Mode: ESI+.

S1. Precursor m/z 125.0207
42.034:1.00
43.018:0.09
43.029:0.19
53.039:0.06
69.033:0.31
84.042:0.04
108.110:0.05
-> The ion is C4H6NaO3+. Another ion of the same compound would help confirm this. Some main peaks are unassigned, so the spectrum may be mixed. RT = 1384 s

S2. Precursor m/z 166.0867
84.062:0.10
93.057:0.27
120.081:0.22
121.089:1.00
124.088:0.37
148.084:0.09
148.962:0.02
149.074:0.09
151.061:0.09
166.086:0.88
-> Ion C9H12NO2+, likely [M+H]+ of C9H11NO2; structure open. This scan alone may not settle the call. Confidence 0.78. RT = 1302 s

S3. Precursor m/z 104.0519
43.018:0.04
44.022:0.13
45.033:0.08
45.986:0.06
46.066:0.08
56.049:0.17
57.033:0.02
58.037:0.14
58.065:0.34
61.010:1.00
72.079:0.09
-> Losses from the precursor: CH4S to 56.049. By mass alone: 58.065 C3H8N+, 56.049 C3H6N+, 46.066 C2H8N+. RT = 1371 s

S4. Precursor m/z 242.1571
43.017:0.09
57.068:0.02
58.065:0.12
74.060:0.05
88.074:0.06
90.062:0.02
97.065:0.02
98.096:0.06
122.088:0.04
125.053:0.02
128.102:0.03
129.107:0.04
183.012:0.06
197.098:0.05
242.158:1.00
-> By mass alone: 98.096 C6H12N+, 97.065 C6H9O+, 74.060 C3H8NO+, 58.065 C3H8N+, 43.017 C2H3O+. RT = 1330 s

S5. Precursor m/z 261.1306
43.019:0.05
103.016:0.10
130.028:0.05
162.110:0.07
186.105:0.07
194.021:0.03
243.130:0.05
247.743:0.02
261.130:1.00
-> Ion formula probably C10H22NaO6+. Another ion of the same compound would help confirm this. RT = 1314 s

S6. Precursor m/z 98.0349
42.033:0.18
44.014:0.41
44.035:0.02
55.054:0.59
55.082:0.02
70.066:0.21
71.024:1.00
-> Ion formula probably C3H4N3O+. Confidence 0.74. RT = 1346 s

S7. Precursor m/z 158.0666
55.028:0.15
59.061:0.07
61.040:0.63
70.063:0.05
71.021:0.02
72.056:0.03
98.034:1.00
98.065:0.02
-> Ion formula probably C4H8N5O2+. This spectrum alone may not be enough to confirm it. Confidence 0.75. RT = 1343 s

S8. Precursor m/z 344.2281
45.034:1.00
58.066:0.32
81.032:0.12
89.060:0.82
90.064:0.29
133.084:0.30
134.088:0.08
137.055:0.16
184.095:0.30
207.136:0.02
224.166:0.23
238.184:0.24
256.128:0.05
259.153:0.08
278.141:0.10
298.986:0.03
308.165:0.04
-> C14H30O8, seen as [M+NH4]+; assigned to heptaethylene glycol, OCCOCCOCCOCCOCCOCCOCCO. Likely class: Organooxygen compounds. This scan alone may not settle the call. Confidence 0.90. RT = 1364 s.
Possible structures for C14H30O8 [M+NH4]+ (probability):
heptaethylene glycol, OCCOCCOCCOCCOCCOCCOCCO: 0.90
none of these: 0.10

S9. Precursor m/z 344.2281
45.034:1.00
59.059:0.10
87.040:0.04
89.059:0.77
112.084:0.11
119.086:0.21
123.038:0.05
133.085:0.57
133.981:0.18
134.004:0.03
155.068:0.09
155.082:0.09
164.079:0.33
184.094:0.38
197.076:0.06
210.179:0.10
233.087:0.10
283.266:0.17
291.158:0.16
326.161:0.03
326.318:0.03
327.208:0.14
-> [M+NH4]+ of C14H30O8, probably heptaethylene glycol, OCCOCCOCCOCCOCCOCCOCCO. Likely class: Organooxygen compounds. This scan alone may not settle the call. Confidence 0.88. RT = 1398 s.
Possible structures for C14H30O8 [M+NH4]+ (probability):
heptaethylene glycol, OCCOCCOCCOCCOCCOCCOCCO: 0.88
none of these: 0.12

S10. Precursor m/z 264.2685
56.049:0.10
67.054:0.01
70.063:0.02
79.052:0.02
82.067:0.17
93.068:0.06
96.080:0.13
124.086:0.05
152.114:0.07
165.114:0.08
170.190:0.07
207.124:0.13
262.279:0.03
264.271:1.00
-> By mass alone: 170.190 C11H24N+, 96.080 C6H10N+. RT = 1361 s

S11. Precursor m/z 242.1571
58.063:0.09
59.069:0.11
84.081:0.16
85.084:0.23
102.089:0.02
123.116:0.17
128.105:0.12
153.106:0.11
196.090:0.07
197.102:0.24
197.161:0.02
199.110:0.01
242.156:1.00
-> By mass alone: 123.116 C9H15+, 84.081 C5H10N+. Often a marker: 84.081 (lysine or pipecolate immonium); isomers are possible. RT = 1372 s

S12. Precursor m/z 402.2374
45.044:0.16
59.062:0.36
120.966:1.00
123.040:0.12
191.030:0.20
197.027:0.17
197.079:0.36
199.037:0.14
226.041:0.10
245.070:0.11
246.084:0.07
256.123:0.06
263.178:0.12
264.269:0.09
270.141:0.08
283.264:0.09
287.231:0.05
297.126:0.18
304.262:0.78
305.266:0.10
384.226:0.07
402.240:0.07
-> Ion formula probably C18H38NNaO5P+. RT = 1368 s

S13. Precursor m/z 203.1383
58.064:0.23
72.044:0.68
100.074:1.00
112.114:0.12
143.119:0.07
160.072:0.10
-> Ion formula probably C9H19N2O3+. This spectrum alone may not be enough to confirm it. Some main peaks are unassigned, so the spectrum may be mixed. RT = 1394 s

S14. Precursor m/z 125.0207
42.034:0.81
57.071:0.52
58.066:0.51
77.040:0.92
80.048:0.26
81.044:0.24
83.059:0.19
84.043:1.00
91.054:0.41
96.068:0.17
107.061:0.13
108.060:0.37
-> Ion formula probably C4H6NaO3+. This scan alone may not settle the call. Some main peaks are unassigned, so the spectrum may be mixed. RT = 1316 s

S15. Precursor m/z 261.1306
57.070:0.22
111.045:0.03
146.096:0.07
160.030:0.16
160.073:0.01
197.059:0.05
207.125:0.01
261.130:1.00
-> The ion is C10H22NaO6+. Another ion of the same compound would help confirm this. RT = 1355 s

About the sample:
Organism or sample type: Homo sapiens
MS platform: 6545 Q-TOF LC/MS
Dose: 10 uL injection
Data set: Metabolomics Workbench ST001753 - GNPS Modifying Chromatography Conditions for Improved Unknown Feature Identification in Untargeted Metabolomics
